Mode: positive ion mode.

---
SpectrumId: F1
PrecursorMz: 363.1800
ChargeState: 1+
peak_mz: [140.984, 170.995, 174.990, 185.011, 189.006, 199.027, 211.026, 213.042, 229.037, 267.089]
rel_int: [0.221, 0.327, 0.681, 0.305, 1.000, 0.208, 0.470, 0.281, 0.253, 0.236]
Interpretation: Likely metal adduct ion. Elutes at 485 s.

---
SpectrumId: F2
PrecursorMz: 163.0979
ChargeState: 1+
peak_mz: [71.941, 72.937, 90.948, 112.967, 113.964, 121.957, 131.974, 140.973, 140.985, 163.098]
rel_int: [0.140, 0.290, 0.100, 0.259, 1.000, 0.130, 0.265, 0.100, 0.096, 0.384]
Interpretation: Ion formula probably C8H11N4+. The call may need more than this one scan. Some main peaks are unassigned, so the spectrum may be mixed. Elutes at 468 s.

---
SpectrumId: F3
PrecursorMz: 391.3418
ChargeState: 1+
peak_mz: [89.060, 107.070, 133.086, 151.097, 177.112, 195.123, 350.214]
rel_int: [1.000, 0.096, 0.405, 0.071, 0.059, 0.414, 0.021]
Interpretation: Likely 2-[2-[2-(2-tetradecoxyethoxy)ethoxy]ethoxy]ethanol, CCCCCCCCCCCCCCOCCOCCOCCOCCO or a close isomer (C22H46O5, [M+H]+). Class: Organooxygen compounds. Elutes at 469 s.
Chance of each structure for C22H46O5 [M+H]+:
  2-[2-[2-(2-tetradecoxyethoxy)ethoxy]ethoxy]ethanol, CCCCCCCCCCCCCCOCCOCCOCCOCCO: 72%
  other: 28%
Fragment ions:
  107.070 = C4H11O3+
  151.097 = C6H15O4+
  195.123 = C8H19O5+ (C14H28 lost)

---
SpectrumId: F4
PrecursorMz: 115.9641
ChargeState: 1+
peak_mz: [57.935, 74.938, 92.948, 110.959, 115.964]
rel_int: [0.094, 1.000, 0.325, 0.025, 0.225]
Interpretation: Likely inorganic or metal-containing ion. Elutes at 474 s.

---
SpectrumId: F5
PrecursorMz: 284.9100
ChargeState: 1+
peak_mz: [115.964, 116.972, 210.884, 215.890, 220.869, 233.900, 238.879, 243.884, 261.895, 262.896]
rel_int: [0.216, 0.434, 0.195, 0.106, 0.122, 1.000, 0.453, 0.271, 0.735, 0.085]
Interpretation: Likely inorganic or metal-containing ion. Elutes at 483 s.

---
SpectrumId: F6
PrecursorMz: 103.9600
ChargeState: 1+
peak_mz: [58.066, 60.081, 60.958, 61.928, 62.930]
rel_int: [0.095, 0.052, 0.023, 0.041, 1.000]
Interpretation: Likely inorganic or metal-containing ion. This scan alone may not settle the call. Elutes at 487 s.

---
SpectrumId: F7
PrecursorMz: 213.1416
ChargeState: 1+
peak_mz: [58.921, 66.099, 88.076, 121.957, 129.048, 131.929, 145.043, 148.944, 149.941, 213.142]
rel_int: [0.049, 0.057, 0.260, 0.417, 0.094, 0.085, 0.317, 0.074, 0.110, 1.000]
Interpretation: Likely inorganic or metal-containing ion. This scan alone may not settle the call. Elutes at 483 s.

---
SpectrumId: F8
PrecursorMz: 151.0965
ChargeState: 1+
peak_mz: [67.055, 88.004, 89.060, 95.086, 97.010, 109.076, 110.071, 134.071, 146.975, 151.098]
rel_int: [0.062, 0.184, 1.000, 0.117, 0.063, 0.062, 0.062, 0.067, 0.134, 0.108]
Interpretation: [M+H]+ of C6H14O4, probably Triethylene glycol, OCCOCCOCCO. Class: Organooxygen compounds. Elutes at 470 s.
Chance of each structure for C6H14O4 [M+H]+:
  Triethylene glycol, OCCOCCOCCO: 81%
  other: 19%
Fragment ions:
  67.055 = C5H7+ (CH8O4 lost)
  89.060 = C4H9O2+ (*CCOCCO)
  151.098 = C6H15O4+ (precursor)

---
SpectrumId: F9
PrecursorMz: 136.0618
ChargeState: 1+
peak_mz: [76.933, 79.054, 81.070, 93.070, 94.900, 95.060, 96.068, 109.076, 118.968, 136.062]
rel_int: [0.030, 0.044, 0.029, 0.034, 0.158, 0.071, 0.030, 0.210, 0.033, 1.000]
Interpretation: Ion formula probably C5H6N5+. This scan alone may not settle the call. Elutes at 477 s.

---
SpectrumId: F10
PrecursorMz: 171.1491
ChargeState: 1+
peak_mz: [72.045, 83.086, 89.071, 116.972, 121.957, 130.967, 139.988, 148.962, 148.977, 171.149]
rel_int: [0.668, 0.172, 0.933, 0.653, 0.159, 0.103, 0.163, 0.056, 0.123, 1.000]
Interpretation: Tentatively 3-Cyclohexyl-1,1-dimethylurea, CN(C)C(=O)NC1CCCCC1 (C9H18N2O, [M+H]+). Elutes at 485 s.
Chance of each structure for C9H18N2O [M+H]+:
  3-Cyclohexyl-1,1-dimethylurea, CN(C)C(=O)NC1CCCCC1: 57%
  other: 43%
Fragment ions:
  72.045 = C3H6NO+ (C6H13N lost)
  83.086 = C6H11+ (C3H8N2O lost)
  89.071 = C3H9N2O+ (C6H10 lost)
  171.149 = C9H19N2O+ (precursor)

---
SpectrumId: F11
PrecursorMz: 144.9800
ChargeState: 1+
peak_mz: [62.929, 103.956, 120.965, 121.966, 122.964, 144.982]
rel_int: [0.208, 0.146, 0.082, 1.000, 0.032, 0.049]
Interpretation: Likely inorganic or metal-containing ion. Elutes at 478 s.

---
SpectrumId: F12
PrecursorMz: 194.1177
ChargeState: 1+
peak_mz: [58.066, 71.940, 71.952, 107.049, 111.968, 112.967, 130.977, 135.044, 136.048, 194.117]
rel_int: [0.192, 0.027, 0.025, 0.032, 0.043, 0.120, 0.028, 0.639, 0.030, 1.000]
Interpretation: Tentatively (4-carboxyphenyl)methyl-trimethylazanium, C[N+](C)(C)Cc1ccc(C(=O)O)cc1 (C11H16NO2, [M]+). Elutes at 480 s.
Chance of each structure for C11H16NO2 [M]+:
  (4-carboxyphenyl)methyl-trimethylazanium, C[N+](C)(C)Cc1ccc(C(=O)O)cc1: 52%
  other: 48%
Fragment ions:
  58.066 = C3H8N+ (C8H8O2 lost)
  107.049 = C7H7O+ (C4H9NO lost)
  135.044 = C8H7O2+ (C3H9N lost)
  194.117 = C11H16NO2+ (precursor)

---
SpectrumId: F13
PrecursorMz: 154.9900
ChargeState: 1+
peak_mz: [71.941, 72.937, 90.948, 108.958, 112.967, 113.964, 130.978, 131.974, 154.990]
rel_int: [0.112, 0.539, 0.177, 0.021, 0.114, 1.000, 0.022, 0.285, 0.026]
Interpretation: Likely inorganic or metal-containing ion. Elutes at 485 s.

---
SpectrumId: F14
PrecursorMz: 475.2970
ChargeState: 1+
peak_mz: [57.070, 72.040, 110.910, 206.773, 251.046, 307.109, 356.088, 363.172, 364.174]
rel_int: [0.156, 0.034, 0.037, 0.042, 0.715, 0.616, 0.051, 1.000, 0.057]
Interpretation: Tentatively bis(2,4-ditert-butylphenyl) hydrogen phosphate, CC(C)(C)c1ccc(OP(=O)(O)Oc2ccc(C(C)(C)C)cc2C(C)(C)C)c(C(C)(C)C)c1 (C28H43O4P, [M+H]+). Class: Organic phosphoric acids and derivatives. Elutes at 486 s.
Chance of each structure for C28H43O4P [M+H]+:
  bis(2,4-ditert-butylphenyl) hydrogen phosphate, CC(C)(C)c1ccc(OP(=O)(O)Oc2ccc(C(C)(C)C)cc2C(C)(C)C)c(C(C)(C)C)c1: 57%
  other: 43%
Fragment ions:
  57.070 = C4H9+
  251.046 = C12H12O4P+
  307.109 = C16H20O4P+ (C12H24 lost)
  363.172 = C20H28O4P+ (C8H16 lost)

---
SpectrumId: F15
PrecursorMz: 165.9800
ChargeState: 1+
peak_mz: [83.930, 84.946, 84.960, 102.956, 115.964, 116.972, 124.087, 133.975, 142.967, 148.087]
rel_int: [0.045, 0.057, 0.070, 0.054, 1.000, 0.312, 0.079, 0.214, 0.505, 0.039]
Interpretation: Likely inorganic or metal-containing ion. Elutes at 475 s.

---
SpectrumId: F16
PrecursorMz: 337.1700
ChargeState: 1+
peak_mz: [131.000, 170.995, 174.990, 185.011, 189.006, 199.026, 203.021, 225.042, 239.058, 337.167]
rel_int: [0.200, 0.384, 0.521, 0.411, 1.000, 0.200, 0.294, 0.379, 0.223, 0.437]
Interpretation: Probably not a sample metabolite as such: nickel adduct ion, NiC15H35O2S+. Elutes at 473 s.

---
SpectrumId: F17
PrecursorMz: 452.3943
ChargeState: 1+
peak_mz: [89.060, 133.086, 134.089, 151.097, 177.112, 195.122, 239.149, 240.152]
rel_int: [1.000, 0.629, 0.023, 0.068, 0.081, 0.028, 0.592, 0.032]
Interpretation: Likely CCCCCCCCCCCCCCOCCOCCOCCOCCOCCO or a close isomer (C24H50O6, [M+NH4]+). Class: Organooxygen compounds. Elutes at 468 s.
Chance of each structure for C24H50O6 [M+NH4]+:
  CCCCCCCCCCCCCCOCCOCCOCCOCCOCCO: 75%
  other: 25%
Fragment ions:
  151.097 = C6H15O4+
  239.149 = C10H23O6+

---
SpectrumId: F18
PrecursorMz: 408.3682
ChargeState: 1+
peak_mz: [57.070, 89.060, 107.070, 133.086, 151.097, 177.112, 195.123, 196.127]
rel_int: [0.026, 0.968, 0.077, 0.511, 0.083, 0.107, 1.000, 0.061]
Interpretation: Tentatively 2-[2-[2-(2-tetradecoxyethoxy)ethoxy]ethoxy]ethanol, CCCCCCCCCCCCCCOCCOCCOCCOCCO or a related isomer (C22H46O5, [M+NH4]+). Class: Organooxygen compounds. Elutes at 469 s.
Chance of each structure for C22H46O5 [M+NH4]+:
  2-[2-[2-(2-tetradecoxyethoxy)ethoxy]ethoxy]ethanol, CCCCCCCCCCCCCCOCCOCCOCCOCCO: 64%
  other: 36%
Fragment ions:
  107.070 = C4H11O3+
  151.097 = C6H15O4+
  195.123 = C8H19O5+

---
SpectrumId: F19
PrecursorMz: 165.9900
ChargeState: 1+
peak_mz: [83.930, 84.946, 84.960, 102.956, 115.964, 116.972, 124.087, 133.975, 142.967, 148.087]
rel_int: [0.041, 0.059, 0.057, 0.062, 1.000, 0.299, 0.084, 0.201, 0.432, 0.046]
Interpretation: Likely inorganic or metal-containing ion. Elutes at 482 s.

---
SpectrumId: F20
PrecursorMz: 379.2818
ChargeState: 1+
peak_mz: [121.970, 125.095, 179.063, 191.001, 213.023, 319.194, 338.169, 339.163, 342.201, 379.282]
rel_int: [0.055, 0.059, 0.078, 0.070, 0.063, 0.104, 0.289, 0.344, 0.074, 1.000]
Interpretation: Ion formula C21H40NaO4+; adduct and structure open. This ion alone may not settle the call. Elutes at 475 s.

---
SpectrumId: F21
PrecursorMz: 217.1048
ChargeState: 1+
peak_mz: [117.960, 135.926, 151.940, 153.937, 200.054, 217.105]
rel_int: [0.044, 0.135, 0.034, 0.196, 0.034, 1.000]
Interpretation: Likely inorganic or metal-containing ion. This scan alone may not settle the call. Elutes at 488 s.

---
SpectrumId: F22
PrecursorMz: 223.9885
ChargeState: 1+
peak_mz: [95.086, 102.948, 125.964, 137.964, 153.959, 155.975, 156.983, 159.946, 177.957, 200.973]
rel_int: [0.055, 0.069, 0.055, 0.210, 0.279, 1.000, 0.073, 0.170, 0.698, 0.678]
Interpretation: Likely inorganic or metal-containing ion. Elutes at 484 s.

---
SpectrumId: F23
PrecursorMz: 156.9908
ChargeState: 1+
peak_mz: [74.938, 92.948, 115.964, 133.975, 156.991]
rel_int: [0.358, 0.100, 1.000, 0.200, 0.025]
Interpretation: Likely inorganic or metal-containing ion. Elutes at 479 s.

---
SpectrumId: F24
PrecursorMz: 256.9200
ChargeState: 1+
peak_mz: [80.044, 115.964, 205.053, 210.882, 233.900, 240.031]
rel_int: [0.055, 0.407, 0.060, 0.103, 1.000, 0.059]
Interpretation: Likely inorganic or metal-containing ion. Elutes at 478 s.

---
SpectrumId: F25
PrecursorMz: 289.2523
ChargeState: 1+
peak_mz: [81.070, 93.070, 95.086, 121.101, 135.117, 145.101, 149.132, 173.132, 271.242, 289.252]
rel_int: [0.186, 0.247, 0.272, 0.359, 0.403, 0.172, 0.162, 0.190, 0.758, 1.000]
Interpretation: C20H33O+; most likely C20H34O2 as [M+H-H2O]+. No structure assigned. Class: Fatty Acyls. Elutes at 485 s.
Fragment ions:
  81.070 = C6H9+
  93.070 = C7H9+ (C13H24O lost)
  95.086 = C7H11+ (C13H22O lost)
  121.101 = C9H13+ (C11H20O lost)
  135.117 = C10H15+ (C10H18O lost)
  145.101 = C11H13+ (C9H20O lost)
  149.132 = C11H17+ (C9H16O lost)
  173.132 = C13H17+ (C7H16O lost)
  271.242 = C20H31+ (H2O lost)
  289.252 = C20H33O+ (precursor)

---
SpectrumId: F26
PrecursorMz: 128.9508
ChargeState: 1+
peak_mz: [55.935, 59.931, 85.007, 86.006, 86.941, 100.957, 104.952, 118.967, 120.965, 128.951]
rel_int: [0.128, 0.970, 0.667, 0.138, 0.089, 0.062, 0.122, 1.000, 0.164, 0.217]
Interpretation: Likely inorganic or metal-containing ion. Elutes at 479 s.

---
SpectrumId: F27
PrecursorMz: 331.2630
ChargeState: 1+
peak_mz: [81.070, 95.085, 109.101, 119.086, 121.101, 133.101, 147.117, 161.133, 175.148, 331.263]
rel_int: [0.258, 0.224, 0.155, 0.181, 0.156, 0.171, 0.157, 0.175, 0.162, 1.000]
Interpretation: A weak lead: FA 22:4;O, C22H36O3, [M+H-H2O]+. Elutes at 477 s.
Fragment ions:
  81.070 = C6H9+
  95.085 = C7H11+
  109.101 = C8H13+
  119.086 = C9H11+
  121.101 = C9H13+
  133.101 = C10H13+ (C12H22O2 lost)
  147.117 = C11H15+ (C11H20O2 lost)
  161.133 = C12H17+ (C10H18O2 lost)
  175.148 = C13H19+ (C9H16O2 lost)
  331.263 = C22H35O2+ (precursor)

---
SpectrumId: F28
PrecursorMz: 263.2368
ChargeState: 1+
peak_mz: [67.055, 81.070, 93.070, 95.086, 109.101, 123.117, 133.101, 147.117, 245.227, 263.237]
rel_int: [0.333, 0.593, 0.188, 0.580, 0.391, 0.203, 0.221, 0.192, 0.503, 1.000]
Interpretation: Ion formula C18H31O+; adduct and structure open. Class: Fatty Acyls. Elutes at 477 s.
Fragment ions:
  67.055 = C5H7+ (C13H24O lost)
  81.070 = C6H9+ (C12H22O lost)
  93.070 = C7H9+ (C11H22O lost)
  95.086 = C7H11+ (C11H20O lost)
  109.101 = C8H13+ (C10H18O lost)
  123.117 = C9H15+ (C9H16O lost)
  133.101 = C10H13+ (C8H18O lost)
  147.117 = C11H15+ (C7H16O lost)
  245.227 = C18H29+ (H2O lost)
  263.237 = C18H31O+ (precursor)

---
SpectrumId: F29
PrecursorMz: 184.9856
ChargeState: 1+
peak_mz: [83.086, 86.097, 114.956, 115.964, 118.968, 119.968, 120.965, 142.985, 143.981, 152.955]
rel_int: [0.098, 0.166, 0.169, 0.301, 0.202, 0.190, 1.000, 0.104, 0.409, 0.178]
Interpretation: Likely inorganic or metal-containing ion. Elutes at 471 s.

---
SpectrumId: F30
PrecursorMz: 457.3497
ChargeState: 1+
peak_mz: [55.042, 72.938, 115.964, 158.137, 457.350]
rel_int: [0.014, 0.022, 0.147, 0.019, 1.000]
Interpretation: Ion formula C24H50NaO6+; adduct and structure open. This ion alone may not settle the call. Elutes at 469 s.

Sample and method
Source: Mus musculus
Acquired on: Q Exactive
Study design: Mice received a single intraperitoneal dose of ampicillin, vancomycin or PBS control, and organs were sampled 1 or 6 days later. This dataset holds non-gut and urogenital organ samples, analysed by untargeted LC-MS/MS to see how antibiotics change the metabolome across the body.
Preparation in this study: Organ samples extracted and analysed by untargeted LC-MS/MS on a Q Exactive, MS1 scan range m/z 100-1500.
Sample metadata: sex: female
Data set: ABX 3D Mouse Plates 22-28
